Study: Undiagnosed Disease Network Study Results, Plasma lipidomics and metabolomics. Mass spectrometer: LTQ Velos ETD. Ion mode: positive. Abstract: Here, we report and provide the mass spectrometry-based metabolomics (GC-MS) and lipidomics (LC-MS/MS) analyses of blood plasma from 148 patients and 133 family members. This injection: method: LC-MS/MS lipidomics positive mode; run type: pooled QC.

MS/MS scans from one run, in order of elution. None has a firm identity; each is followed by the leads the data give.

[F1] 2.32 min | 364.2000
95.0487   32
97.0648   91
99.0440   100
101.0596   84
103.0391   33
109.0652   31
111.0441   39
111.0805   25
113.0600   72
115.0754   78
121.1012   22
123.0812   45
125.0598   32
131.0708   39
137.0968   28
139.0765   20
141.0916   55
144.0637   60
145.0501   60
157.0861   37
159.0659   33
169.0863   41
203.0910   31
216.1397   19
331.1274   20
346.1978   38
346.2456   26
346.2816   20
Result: Small ions: 157.0861 C8H13O3+, 141.0916 C8H13O2+, 137.0968 C9H13O+, 131.0708 C6H11O3+, 125.0598 C7H9O2+, 123.0812 C8H11O+, 121.1012 C9H13+, 113.0600 C6H9O2+, 111.0805 C7H11O+, 111.0441 C6H7O2+, 109.0652 C7H9O+, 103.0391 C4H7O3+.

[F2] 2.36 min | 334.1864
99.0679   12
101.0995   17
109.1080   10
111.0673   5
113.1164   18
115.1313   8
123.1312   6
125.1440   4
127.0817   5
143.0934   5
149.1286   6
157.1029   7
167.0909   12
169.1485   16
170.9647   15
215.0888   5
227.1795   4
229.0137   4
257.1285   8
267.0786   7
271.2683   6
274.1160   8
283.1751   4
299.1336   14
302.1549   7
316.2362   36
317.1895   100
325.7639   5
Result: Tentative composition C15H28NO7+. A better scan would help confirm this. Much of the strong signal is not assigned to this ion.

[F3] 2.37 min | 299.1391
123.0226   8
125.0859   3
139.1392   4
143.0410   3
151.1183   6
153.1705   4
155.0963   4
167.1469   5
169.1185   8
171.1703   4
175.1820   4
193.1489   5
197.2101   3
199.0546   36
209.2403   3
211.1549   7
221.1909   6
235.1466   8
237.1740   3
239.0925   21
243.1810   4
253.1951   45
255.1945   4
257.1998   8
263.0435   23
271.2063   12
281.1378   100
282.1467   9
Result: Tentative composition C17H19N2O3+. A better scan would help confirm this. Much of the strong signal is not assigned to this ion.

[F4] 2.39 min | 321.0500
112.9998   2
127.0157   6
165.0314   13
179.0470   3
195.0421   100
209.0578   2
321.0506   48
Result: Ranked ion formulas (unconfirmed): C8H19O9P2+ 0.82; C14H15ClNaO5+ 0.14. Top candidate: [M+H]+ of C8H18O9P2. Assuming C8H19O9P2+: assigned ions: 195.0421 C6H12O5P+, 165.0314 C5H10O4P+, 127.0157 C2H8O4P+.

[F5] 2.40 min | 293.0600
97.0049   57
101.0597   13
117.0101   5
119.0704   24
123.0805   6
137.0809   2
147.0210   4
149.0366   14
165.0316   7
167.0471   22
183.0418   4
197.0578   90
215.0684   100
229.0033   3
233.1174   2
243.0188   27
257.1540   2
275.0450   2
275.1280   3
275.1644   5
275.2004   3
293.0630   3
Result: Small ions: 123.0805 C8H11O+.

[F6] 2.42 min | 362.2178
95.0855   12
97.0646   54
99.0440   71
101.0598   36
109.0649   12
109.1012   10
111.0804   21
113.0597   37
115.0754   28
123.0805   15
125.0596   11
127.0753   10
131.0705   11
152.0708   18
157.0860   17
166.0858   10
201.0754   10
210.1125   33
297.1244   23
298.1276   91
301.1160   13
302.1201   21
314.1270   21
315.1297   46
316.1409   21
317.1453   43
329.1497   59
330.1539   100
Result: Ion formula C17H32NO7+; adduct and structure open. A better scan would help confirm this.

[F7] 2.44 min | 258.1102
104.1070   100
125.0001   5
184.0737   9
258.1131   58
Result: Ranked ion formulas (unconfirmed): C8H21NO6P+ 0.80; C10H21KNO4+ 0.13. Assuming C8H21NO6P+: fragment formulas: 184.0737 C5H15NO4P+, 125.0001 C2H6O4P+, 104.1070 C5H14NO+.

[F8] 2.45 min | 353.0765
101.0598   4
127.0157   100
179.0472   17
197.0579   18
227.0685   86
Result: C9H23O10P2+; most likely C9H22O10P2 as [M+H]+. No structure assigned. Confidence 0.83.
Peak assignments: m/z 227.0685 C7H16O6P+; m/z 197.0579 C6H14O5P+; m/z 179.0472 C6H12O4P+; m/z 127.0157 C2H8O4P+
Candidates for C9H22O10P2 [M+H]+, with the chance of each: COP(=O)(OC)OCC(CO)(CO)COP(=O)(OC)OC (in silico): 0.18; none of these: 0.82

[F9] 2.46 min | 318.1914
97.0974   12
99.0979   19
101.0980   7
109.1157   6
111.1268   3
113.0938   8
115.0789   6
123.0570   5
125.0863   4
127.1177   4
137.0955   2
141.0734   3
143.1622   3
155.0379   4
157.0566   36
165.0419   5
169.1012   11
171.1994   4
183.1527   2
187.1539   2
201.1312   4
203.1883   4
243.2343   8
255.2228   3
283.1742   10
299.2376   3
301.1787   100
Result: Ion formula C15H28NO6+; adduct and structure open. A better scan would help confirm this. Much of the strong signal is not assigned to this ion.

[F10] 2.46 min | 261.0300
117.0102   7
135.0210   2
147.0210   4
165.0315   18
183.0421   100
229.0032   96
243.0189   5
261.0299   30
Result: Reads as metal adduct ion. Confidence 0.72.

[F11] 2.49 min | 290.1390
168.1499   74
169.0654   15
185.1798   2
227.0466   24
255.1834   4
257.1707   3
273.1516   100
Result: Ion formula C16H20NO4+; adduct and structure open. A better scan would help confirm this. Much of the strong signal is not assigned to this ion.

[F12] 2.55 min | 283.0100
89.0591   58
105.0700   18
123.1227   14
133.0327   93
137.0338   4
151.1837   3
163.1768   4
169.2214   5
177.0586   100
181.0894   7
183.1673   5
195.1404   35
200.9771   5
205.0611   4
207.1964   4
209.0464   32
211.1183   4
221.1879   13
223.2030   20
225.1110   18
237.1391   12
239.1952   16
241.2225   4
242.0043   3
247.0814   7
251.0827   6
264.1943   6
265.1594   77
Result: Small ions: 89.0591 C4H9O2+. Often a marker: 89.0591 (polyethylene glycol unit); isomers are possible.

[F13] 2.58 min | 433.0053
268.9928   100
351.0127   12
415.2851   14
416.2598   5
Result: Likely salt cluster ion: C10H15O10Na6+. A better scan would help confirm this. Confidence 0.85.

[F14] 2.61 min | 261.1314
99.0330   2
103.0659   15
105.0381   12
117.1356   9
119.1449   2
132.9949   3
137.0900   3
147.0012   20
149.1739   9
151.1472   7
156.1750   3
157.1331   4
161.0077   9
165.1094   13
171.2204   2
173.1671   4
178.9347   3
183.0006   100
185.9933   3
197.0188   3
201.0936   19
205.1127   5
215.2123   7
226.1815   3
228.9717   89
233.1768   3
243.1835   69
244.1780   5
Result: Ion formula C10H22NaO6+; adduct and structure open. This ion alone may not settle the call. Much of the strong signal is not assigned to this ion.

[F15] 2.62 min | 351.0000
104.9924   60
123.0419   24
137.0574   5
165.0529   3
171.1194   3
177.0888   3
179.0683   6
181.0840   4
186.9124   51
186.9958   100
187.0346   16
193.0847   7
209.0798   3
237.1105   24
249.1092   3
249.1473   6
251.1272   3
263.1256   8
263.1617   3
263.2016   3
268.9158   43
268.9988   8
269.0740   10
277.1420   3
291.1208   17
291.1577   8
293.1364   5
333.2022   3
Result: Likely salt cluster ion: C8H12O8Na5+. A better scan would help confirm this. Confidence 0.88.

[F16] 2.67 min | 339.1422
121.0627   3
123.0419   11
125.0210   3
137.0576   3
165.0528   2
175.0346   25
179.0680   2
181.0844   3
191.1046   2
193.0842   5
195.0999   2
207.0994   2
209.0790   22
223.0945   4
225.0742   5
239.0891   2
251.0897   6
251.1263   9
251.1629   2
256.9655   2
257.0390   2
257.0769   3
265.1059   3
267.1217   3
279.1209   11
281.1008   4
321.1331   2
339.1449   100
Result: Losses from the precursor: C2H4O2 to 279.1209, C6H10O4 to 193.0842.

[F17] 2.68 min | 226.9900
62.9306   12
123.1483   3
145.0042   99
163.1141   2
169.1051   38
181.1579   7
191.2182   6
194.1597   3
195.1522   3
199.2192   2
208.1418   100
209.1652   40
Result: Reads as inorganic or metal-containing ion. A better scan would help confirm this. Confidence 0.78.

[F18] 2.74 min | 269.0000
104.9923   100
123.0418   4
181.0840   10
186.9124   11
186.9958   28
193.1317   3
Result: Tentative composition C10H7Cl2N4O+. A better scan would help confirm this. Much of the strong signal is not assigned to this ion.

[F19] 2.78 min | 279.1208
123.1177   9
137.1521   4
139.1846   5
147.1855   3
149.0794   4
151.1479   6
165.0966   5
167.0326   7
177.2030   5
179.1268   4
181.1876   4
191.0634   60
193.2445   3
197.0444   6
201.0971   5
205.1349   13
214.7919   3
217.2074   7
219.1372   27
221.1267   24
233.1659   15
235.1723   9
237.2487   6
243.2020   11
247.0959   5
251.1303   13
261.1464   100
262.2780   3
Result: Tentative composition C13H20NaO5+. A better scan would help confirm this. Much of the strong signal is not assigned to this ion.
